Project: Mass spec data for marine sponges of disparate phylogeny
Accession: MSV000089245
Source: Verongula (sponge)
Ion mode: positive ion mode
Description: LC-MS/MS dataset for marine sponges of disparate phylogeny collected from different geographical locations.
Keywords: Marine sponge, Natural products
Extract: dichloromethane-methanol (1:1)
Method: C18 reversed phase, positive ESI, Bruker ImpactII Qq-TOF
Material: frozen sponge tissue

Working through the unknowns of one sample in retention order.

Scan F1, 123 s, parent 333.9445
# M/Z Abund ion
197.9673 1000
198.9708 35
199.9653 107
276.8856 854 C8H7Br2O+ (C3H7N lost)
277.8891 31
278.8836 185
Call: Ion formula probably C11H14Br2NO+.

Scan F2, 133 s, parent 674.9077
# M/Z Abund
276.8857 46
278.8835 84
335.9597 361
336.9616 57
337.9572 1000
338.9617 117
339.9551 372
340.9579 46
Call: Likely inorganic or metal-containing ion.

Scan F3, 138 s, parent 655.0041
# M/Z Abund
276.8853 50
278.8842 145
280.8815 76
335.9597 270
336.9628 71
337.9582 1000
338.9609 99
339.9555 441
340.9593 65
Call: Likely inorganic or metal-containing ion.

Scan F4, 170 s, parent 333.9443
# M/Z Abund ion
197.9671 1000
198.9706 33
199.9652 130
276.8853 815 C8H7Br2O+ (C3H7N lost)
278.8834 208
320.9175 44
Call: Ion formula probably C11H14Br2NO+.

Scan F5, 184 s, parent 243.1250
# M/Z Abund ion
114.0663 1000 C4H8N3O+
115.0699 49
130.0657 240 C9H8N+
159.0921 48 C10H11N2+ (C3H4N2O lost)
243.1240 440 C13H15N4O+ (precursor)
Call: Ion formula probably C13H15N4O+.

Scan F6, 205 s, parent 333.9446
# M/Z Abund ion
197.9673 1000
199.9654 123
262.8701 92 C7H5Br2O+ (C4H9N lost)
264.8681 164
276.8857 706 C8H7Br2O+ (C3H7N lost)
278.8835 188
317.9123 34
318.9202 269
319.9134 60
320.9179 499
322.9164 33
333.9435 276 C11H14Br2NO+ (precursor)
Call: Ion formula probably C11H14Br2NO+.

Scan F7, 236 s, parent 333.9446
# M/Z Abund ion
161.0835 47
197.9673 810
199.9656 95
262.8704 175 C7H5Br2O+ (C4H9N lost)
264.8680 341
276.8856 603 C8H7Br2O+ (C3H7N lost)
278.8839 152
317.9118 64 C10H10Br2NO+ (CH4 lost)
318.9197 525
319.9135 114
320.9178 1000
321.9195 51
322.9168 51
333.9435 555 C11H14Br2NO+ (precursor)
Call: Ion formula probably C11H14Br2NO+.

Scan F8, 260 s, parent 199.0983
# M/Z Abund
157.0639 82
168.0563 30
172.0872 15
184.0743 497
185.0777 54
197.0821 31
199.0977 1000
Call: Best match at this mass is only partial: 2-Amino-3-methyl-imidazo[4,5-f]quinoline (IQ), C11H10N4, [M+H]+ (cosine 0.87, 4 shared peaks). Formula candidates: C11H11N4+ (84% of fragment height); C10H15O4+ (41% of fragment height). Top candidate: [M+H]+ of C11H10N4.

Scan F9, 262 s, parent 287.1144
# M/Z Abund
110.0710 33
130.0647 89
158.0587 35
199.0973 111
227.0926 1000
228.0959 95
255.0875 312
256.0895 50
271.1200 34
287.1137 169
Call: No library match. Formula candidates: C14H15N4O3+ (84% of fragment height). Top candidate: [M+H]+ of C14H14N4O3. Assuming C14H15N4O3+: fragment formulas: 255.0875 C13H11N4O2+, 227.0926 C12H11N4O+, 199.0973 C11H11N4+, 130.0647 C9H8N+. Mass differences fit CH4O to 255.0875, C2H4O2 to 227.0926.

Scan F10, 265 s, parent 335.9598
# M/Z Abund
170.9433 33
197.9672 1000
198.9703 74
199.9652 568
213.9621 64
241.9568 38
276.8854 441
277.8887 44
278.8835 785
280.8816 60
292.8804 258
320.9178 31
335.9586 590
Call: Likely inorganic or metal-containing ion.

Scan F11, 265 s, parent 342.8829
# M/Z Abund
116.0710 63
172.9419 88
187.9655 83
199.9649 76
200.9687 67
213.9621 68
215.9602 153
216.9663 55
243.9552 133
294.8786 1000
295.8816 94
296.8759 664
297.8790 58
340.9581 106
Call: Likely inorganic or metal-containing ion.

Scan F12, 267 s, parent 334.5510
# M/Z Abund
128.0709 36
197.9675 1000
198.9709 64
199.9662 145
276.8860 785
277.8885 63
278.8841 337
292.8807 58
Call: Likely inorganic or metal-containing ion.

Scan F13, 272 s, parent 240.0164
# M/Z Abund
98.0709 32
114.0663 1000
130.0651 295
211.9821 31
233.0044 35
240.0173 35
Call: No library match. Formula candidates: C10H10NO2S2+ (70% of fragment height).

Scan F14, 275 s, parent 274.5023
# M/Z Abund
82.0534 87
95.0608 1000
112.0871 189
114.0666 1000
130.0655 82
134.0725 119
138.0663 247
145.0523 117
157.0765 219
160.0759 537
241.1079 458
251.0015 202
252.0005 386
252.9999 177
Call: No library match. Formula: undetermined.

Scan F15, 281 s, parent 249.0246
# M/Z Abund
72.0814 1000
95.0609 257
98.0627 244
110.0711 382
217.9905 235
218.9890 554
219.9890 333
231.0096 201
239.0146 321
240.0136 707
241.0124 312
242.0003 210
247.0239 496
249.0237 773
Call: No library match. Formula: undetermined.

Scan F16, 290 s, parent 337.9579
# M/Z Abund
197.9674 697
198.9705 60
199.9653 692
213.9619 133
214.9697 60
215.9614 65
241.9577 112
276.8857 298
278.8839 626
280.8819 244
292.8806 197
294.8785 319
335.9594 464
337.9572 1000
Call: Likely inorganic or metal-containing ion.

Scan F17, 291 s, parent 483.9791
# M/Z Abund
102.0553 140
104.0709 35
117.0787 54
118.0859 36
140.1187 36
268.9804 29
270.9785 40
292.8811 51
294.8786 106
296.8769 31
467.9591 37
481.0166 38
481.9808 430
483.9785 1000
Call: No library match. Formula: undetermined. Small ions: 118.0859 C5H12NO2+, 104.0709 C4H10NO2+, 102.0553 C4H8NO2+.

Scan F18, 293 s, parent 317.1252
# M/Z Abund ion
108.0575 36
142.9489 35
173.0712 49 C10H9N2O+
183.0553 35
225.0767 63 C12H9N4O+ (C3H8O3 lost)
240.9725 40
242.0802 44 C14H12NO3+ (CH5N3O lost)
253.0719 93 C13H9N4O2+ (C2H8O2 lost)
254.0788 82
257.1032 177 C13H13N4O2+ (C2H4O2 lost)
285.0977 1000 C14H13N4O3+ (CH4O lost)
286.1009 147
292.8805 183
317.1243 56 C15H17N4O4+ (precursor)
Call: Ion formula probably C15H17N4O4+.

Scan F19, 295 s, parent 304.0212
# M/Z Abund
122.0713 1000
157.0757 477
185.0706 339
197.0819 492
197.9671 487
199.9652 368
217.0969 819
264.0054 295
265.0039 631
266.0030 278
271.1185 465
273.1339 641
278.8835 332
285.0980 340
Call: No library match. Formula: undetermined.

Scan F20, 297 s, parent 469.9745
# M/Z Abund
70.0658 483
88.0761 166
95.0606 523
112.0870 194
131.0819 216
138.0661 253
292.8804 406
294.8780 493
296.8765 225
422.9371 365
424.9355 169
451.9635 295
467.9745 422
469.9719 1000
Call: Likely inorganic or metal-containing ion.

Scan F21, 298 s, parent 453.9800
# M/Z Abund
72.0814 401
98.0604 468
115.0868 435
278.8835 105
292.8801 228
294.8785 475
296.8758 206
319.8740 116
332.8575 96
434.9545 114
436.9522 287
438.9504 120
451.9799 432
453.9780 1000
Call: Likely inorganic or metal-containing ion.

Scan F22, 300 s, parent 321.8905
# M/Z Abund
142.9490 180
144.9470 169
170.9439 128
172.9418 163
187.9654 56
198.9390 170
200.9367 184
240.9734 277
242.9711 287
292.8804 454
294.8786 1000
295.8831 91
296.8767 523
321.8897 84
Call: Likely inorganic or metal-containing ion.

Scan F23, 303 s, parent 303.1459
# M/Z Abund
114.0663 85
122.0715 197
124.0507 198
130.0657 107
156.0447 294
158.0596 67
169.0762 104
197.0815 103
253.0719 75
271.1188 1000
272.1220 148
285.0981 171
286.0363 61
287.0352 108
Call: Likely metal adduct ion.

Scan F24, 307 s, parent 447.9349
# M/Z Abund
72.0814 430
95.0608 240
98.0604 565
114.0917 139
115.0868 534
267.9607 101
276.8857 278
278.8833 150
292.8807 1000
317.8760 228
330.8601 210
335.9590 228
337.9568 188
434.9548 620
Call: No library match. Formula: undetermined. Small ions: 115.0868 C5H11N2O+, 95.0608 C5H7N2+, 72.0814 C4H10N+.

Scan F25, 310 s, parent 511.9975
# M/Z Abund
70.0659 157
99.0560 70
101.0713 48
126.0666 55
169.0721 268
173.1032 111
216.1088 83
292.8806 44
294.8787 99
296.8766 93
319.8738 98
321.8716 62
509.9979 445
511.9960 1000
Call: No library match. Formula: undetermined. Small ions: 101.0713 C4H9N2O+, 99.0560 C4H7N2O+, 70.0659 C4H8N+. Often a marker: 70.0659 (proline immonium); isomers are possible.

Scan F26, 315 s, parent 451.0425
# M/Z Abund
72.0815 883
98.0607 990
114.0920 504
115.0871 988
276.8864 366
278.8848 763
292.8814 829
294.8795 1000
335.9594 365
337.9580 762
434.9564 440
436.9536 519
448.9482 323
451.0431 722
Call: Likely inorganic or metal-containing ion.

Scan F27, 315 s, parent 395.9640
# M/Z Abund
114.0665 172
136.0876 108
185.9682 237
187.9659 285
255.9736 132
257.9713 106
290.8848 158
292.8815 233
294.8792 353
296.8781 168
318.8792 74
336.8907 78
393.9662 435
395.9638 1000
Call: Likely inorganic or metal-containing ion.

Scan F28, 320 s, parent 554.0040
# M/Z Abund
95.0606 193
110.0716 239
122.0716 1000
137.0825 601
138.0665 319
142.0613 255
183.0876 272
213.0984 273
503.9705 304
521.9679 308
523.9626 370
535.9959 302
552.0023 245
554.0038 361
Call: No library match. Formula: undetermined. Mass differences fit H2O to 535.9959. Small ions: 95.0606 C5H7N2+.

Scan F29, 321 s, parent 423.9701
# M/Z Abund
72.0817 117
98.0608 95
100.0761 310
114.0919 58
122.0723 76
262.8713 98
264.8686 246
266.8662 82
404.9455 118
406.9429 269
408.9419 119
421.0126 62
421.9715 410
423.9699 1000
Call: Likely inorganic or metal-containing ion.
